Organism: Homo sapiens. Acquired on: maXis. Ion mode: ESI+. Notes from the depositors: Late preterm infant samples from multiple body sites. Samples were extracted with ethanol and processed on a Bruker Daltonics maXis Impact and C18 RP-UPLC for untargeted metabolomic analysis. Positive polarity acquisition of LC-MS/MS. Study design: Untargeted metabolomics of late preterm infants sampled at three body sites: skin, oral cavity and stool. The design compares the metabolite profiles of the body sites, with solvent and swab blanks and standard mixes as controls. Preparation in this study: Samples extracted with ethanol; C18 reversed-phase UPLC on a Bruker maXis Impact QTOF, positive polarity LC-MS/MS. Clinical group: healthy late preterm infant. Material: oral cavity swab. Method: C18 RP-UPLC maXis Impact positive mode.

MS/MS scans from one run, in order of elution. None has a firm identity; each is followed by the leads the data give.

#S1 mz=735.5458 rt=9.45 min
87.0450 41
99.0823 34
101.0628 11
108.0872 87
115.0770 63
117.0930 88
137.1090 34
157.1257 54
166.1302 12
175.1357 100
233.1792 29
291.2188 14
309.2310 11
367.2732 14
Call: Ion formula probably C42H76N2O6P+. A better scan would help confirm this. (p = 0.85)

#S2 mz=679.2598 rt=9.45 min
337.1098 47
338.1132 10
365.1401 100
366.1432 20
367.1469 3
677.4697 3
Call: Ranked ion formulas (unconfirmed): C33H43O15+, score 0.48. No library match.

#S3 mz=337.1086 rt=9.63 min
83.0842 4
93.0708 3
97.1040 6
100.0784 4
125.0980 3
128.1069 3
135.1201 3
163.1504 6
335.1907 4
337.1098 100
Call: Ion formula probably C18H18NaO5+. A better scan would help confirm this.

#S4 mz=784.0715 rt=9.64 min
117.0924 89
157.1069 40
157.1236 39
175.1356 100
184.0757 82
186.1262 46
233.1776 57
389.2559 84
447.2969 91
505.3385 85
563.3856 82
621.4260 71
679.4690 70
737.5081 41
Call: No formula scored well. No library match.

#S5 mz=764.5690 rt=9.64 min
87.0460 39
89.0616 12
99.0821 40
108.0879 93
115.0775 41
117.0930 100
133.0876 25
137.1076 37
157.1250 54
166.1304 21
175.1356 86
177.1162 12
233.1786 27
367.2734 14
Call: A weak lead: PC O-36:6, C44H78NO7P, [M+H]+. A better scan would help confirm this. (p = 0.55)

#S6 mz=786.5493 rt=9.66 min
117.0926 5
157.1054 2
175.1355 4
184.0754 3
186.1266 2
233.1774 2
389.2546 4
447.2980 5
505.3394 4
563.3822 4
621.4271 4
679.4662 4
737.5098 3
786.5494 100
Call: Ion formula probably C44H78NNaO7P+. This ion alone may not settle the call. (p = 0.62)

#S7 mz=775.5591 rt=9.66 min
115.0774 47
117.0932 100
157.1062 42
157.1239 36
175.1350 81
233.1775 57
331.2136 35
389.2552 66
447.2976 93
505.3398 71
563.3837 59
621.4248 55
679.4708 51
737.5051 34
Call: Low-mass fragments fit 117.0932 C6H13O2+. No formula scored well. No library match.

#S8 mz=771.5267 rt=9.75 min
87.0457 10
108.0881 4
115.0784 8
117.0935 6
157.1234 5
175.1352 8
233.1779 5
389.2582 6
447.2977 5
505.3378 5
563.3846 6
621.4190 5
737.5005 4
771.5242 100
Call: Low-mass fragments fit 117.0935 C6H13O2+, 87.0457 C4H7O2+. No formula scored well. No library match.

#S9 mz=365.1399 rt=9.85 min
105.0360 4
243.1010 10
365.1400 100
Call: Ion formula probably C20H22NaO5+. A better scan would help confirm this. (p = 0.86)

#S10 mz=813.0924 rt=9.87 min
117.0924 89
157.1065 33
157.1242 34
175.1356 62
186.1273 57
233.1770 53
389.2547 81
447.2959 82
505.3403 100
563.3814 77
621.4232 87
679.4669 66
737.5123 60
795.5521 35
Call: No formula scored well. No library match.

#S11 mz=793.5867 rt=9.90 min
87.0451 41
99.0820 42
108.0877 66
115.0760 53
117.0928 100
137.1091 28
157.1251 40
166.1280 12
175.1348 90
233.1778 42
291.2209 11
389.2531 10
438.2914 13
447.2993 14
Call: Low-mass fragments fit 137.1091 C8H13N2+, 87.0451 C4H7O2+. No formula scored well. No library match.

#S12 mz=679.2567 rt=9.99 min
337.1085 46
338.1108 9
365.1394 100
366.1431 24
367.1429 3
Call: Ranked ion formulas (unconfirmed): C33H43O15+, score 0.20; C28H43N2O17+, score 0.09. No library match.

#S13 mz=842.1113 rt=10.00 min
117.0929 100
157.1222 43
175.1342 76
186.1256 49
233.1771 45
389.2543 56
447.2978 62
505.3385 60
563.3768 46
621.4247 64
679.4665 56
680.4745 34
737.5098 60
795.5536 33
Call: No formula scored well. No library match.

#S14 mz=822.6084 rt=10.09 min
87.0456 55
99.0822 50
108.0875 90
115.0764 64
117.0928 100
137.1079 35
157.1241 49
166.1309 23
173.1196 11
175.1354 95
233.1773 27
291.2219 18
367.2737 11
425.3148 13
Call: Low-mass fragments fit 87.0456 C4H7O2+. No formula scored well. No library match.

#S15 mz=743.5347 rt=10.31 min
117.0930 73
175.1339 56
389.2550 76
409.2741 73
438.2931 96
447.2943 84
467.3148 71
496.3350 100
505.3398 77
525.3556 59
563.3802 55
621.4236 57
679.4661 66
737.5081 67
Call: No formula scored well. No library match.

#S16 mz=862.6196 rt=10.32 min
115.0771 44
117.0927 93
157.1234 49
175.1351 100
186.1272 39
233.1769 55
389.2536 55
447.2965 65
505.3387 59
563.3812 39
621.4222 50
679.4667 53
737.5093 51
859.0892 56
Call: No formula scored well. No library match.

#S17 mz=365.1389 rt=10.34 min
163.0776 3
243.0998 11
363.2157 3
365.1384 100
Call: Ion formula probably C20H22NaO5+. A better scan would help confirm this. (p = 0.80)

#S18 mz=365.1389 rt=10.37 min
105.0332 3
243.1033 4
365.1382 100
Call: Ion formula probably C20H22NaO5+. A better scan would help confirm this. (p = 0.87)

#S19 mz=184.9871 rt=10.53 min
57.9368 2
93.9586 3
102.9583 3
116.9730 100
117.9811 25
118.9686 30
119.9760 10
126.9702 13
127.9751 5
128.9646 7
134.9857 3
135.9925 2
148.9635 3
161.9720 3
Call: Reads as inorganic or metal-containing ion. (p = 0.80)

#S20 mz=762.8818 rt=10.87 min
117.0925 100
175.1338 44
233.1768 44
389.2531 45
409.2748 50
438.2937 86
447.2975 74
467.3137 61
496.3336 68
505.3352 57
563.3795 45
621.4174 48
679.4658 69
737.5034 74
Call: No formula scored well. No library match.

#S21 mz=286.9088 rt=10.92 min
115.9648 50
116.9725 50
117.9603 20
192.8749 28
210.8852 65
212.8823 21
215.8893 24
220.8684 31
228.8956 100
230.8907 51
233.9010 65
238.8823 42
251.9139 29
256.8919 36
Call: Reads as inorganic or metal-containing ion. (p = 0.80)

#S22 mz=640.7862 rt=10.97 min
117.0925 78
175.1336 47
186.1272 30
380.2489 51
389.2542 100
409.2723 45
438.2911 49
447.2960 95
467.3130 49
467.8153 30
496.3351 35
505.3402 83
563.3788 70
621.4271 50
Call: No formula scored well. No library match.

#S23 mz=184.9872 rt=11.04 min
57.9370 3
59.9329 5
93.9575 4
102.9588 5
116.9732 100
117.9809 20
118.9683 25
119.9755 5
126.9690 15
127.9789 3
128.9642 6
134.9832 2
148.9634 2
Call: Reads as inorganic or metal-containing ion. (p = 0.80)

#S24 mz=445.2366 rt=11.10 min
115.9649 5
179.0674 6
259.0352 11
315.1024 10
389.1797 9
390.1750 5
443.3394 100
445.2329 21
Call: Ion formula probably C20H39NaO7P+. A better scan would help confirm this. Some main peaks are unassigned, so the spectrum may be mixed.

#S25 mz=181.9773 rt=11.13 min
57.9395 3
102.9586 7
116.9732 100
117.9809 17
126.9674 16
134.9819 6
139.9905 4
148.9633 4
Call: Reads as inorganic or metal-containing ion. (p = 0.80)

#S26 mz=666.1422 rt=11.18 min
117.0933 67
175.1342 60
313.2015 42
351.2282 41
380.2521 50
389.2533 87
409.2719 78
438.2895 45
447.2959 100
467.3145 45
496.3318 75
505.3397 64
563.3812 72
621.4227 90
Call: Low-mass fragments fit 117.0933 C6H13O2+. No formula scored well. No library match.

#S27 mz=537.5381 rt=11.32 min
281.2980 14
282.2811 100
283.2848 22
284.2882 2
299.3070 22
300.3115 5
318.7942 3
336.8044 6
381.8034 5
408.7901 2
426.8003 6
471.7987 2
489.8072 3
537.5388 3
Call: Assigned ions: 299.3070 C18H39N2O+, 282.2811 C18H36NO+. Tentatively N-[2-(hexadecanoylamino)ethyl]hexadecanamide, CCCCCCCCCCCCCCCC(=O)NCCNC(=O)CCCCCCCCCCCCCCC or a related isomer (C34H68N2O2, [M+H]+). Class: Fatty Acyls. (p = 0.66).
Ranked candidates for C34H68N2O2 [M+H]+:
- 0.66 N-[2-(hexadecanoylamino)ethyl]hexadecanamide, CCCCCCCCCCCCCCCC(=O)NCCNC(=O)CCCCCCCCCCCCCCC
- 0.34 other

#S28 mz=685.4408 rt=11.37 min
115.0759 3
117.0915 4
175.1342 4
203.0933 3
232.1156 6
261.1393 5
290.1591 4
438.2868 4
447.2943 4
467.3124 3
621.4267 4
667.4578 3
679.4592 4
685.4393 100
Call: Mass differences fit CH2O2 + H2O to 621.4267. Ion formula probably C42H63NaO4P+. This ion alone may not settle the call.

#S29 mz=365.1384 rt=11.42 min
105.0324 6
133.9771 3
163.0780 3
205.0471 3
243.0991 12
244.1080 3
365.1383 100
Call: Ion formula probably C20H22NaO5+. A better scan would help confirm this. (p = 0.84)
